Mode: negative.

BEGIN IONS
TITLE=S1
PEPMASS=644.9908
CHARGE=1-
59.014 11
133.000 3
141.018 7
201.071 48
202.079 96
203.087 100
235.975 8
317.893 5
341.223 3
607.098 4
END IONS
Low-mass fragments fit 59.014 C2H3O2-. tR 4.9 min. Collision energy 40.

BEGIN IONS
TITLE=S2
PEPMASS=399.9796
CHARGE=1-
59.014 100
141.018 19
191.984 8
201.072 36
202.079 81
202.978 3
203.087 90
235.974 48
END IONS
Reads as salt cluster ion (C8H14NO10PNa2K-). tR 4.4 min. Collision energy 40.

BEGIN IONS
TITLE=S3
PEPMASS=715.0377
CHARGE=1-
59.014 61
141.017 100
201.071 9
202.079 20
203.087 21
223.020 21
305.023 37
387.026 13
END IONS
Reads as salt cluster ion (C18H27O18Na8-). tR 4.4 min. Collision energy 40.

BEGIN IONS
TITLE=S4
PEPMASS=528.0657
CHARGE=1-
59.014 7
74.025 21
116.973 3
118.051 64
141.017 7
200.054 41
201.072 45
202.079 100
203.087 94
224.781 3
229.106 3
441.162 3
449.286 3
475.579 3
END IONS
Low-mass fragments fit 118.051 C4H8NO3-, 74.025 C2H4NO2-, 59.014 C2H3O2-. Commonly read as 74.025 (glycinate), though other structures fit. tR 4.4 min. Collision energy 40.

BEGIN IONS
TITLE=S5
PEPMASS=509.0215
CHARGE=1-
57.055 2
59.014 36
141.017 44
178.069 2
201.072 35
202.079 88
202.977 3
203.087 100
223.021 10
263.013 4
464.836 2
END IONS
Reads as copper adduct ion (CuC15H18N4O12-). tR 4.4 min. Collision energy 40.

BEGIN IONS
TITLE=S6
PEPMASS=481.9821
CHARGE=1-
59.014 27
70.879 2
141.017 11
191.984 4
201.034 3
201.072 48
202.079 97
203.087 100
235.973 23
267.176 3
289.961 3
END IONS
Reads as copper adduct ion (CuC15H17NO11S-). tR 4.7 min. Collision energy 40.

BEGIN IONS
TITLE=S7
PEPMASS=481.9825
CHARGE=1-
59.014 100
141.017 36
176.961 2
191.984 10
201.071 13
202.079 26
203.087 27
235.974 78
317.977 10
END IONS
Reads as salt cluster ion (C10H17NO12PNa3K-). tR 4.4 min. Collision energy 40.

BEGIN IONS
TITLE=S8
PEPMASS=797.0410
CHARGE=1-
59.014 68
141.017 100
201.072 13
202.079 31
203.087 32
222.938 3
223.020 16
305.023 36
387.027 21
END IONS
Reads as salt cluster ion (C20H30O20Na9-). tR 4.4 min. Collision energy 40.

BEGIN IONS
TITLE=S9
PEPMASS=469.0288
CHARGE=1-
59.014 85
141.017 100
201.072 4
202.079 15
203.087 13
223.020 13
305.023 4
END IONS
Reads as salt cluster ion (C12H18O12Na5-). tR 4.4 min. Collision energy 40.

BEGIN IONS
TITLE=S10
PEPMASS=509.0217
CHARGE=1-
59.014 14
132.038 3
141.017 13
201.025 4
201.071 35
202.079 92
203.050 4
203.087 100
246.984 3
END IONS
Reads as copper adduct ion (CuC15H18N4O12-). tR 4.9 min. Collision energy 40.

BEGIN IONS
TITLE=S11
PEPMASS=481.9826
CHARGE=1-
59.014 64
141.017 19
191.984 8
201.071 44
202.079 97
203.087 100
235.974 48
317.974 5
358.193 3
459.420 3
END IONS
Reads as copper adduct ion (CuC15H17NO11S-). tR 4.6 min. Collision energy 40.

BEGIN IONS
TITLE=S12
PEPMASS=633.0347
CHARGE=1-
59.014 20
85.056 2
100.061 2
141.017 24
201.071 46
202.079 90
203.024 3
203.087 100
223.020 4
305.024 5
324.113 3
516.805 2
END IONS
Tentative composition C16H24N2NaO19P2-. This ion alone may not settle the call. tR 4.5 min. Collision energy 40.
Peak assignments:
- 141.017 C4H6NaO4-
- 59.014 C2H3O2-

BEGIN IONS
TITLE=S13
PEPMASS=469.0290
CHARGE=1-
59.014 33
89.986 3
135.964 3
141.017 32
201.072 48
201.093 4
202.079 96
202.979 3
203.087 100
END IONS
Reads as copper adduct ion (CuC15H20NO12-). tR 4.7 min. Collision energy 40.

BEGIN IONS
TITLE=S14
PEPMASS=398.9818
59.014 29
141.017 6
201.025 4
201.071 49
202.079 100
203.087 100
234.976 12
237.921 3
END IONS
Reads as copper adduct ion (CuC12H16O9S-). tR 4.9 min. Collision energy 40.

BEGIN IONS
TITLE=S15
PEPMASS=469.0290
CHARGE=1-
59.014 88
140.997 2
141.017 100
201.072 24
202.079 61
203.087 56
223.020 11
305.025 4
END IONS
Reads as salt cluster ion (C12H18O12Na5-). A better scan would help confirm this. tR 4.5 min. Collision energy 40.

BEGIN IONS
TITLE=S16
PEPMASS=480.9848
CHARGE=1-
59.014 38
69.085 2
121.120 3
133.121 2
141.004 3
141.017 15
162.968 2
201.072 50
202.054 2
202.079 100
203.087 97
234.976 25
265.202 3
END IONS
Reads as copper adduct ion (CuC16H17NO10Cl-). tR 4.8 min. Collision energy 40.

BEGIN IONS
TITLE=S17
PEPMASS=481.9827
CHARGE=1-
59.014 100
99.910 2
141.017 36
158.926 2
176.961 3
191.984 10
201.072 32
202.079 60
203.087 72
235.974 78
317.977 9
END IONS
Reads as salt cluster ion (C10H17NO12PNa3K-). tR 4.4 min. Collision energy 40.

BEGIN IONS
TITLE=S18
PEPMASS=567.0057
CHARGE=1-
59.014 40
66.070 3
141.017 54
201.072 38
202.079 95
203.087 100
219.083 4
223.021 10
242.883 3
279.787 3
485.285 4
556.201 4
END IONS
Reads as salt cluster ion (C14H21O14Na5K-). tR 4.4 min. Collision energy 40.

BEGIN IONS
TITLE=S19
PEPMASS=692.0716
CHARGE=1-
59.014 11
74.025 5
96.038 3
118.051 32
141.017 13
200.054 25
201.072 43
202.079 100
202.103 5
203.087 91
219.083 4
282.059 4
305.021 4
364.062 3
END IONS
Low-mass fragments fit 118.051 C4H8NO3-, 59.014 C2H3O2-. tR 4.4 min. Collision energy 40.

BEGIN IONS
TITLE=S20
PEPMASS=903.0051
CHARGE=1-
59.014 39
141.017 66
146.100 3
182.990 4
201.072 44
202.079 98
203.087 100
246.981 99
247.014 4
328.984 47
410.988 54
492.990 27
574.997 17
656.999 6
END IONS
Reads as salt cluster ion (C18H29N2O25Na10-). tR 4.4 min. Collision energy 40.

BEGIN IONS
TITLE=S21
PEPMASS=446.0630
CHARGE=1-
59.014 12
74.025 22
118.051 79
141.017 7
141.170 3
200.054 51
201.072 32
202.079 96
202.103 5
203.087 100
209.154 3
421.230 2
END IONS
Low-mass fragments fit 118.051 C4H8NO3-, 74.025 C2H4NO2-, 59.014 C2H3O2-. Commonly read as 74.025 (glycinate), though other structures fit. tR 4.4 min. Collision energy 40.

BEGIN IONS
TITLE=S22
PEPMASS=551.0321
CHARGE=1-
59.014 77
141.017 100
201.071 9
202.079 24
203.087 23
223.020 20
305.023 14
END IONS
Reads as salt cluster ion (C14H21O14Na6-). tR 4.4 min. Collision energy 40.

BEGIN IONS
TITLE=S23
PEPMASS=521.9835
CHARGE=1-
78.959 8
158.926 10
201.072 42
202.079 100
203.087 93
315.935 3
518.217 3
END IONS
Ion formula C10H15N5O14P3-; adduct and structure open. tR 4.9 min. Collision energy 40.

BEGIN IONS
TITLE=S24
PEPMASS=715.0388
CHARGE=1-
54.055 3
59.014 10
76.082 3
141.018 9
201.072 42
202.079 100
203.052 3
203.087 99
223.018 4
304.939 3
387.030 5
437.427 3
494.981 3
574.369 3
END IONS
Low-mass fragments fit 59.014 C2H3O2-. Formula candidates: C17H25N4O23P2- (score 0.81, explains 86%). If right, neutral C17H26N4O23P2, [M-H]-. tR 4.9 min. Collision energy 40.

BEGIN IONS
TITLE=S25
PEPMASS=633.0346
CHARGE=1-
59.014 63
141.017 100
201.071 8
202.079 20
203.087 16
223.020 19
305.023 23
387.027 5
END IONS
Tentative composition C16H24N2NaO19P2-. This ion alone may not settle the call. tR 4.4 min. Collision energy 40.
Peak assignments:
- 141.017 C4H6NaO4-
- 59.014 C2H3O2-

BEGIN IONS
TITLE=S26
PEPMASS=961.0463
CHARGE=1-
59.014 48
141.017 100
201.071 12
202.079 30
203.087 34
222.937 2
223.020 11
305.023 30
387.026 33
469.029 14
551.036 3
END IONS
Reads as salt cluster ion (C24H36O24Na11-). tR 4.4 min. Collision energy 40.

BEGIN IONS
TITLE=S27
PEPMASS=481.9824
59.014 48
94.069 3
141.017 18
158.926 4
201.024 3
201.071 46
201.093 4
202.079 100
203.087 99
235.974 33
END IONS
Reads as copper adduct ion (CuC15H17NO11S-). tR 4.8 min. Collision energy 40.

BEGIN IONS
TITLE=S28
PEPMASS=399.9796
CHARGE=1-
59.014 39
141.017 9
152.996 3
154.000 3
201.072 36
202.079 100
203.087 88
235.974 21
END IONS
Reads as salt cluster ion (C8H14NO10PNa2K-). A better scan would help confirm this. tR 4.6 min. Collision energy 40.

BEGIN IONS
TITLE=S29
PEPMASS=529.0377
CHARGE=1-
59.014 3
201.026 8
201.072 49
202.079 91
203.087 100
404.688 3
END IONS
Formula candidates: C23H17N2O9S2- (score 0.12, explains 95%). tR 5.0 min. Collision energy 40.

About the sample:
Instrument: Thermo Orbitrap Exploris 120
Run type: pooled QC
Run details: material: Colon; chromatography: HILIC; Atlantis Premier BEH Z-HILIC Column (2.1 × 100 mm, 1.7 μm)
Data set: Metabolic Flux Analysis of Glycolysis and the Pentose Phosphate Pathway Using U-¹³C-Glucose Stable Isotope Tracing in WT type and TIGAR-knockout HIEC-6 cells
